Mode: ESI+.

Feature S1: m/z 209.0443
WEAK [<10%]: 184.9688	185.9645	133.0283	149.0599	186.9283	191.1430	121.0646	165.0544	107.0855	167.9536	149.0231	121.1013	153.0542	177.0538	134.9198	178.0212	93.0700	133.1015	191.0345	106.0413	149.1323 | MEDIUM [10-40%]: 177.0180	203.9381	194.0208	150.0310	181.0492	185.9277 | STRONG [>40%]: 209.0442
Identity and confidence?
Low-mass fragments fit 149.0231 C8H5O3+, 121.0646 C8H9O+. Elutes at 1.9 min.

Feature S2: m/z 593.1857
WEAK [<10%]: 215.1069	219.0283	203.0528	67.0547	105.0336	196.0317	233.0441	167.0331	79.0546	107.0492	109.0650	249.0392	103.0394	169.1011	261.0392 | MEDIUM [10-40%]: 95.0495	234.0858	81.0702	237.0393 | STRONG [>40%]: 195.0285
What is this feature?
Low-mass fragments fit 95.0495 C6H7O+, 81.0702 C6H9+, 67.0547 C5H7+. Elutes at 1.9 min.

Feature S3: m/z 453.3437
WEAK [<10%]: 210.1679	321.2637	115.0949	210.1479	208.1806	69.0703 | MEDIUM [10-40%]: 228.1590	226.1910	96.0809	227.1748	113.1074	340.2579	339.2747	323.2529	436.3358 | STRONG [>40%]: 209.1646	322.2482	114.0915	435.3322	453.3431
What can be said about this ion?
Low-mass fragments fit 114.0915 C6H12NO+, 113.1074 C6H13N2+, 96.0809 C6H10N+. Elutes at 1.9 min.

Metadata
Organism or sample type: Euphorbiaceae
MS platform: Q-Exactive Plus
Preparation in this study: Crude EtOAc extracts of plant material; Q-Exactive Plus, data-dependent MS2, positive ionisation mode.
Extract: ethyl acetate
Method: Q-Exactive Plus, ddMS2, positive mode
Material: plant crude extract
Setting: New Caledonia
Dataset: New Caledonian Euphorbiaceae part1
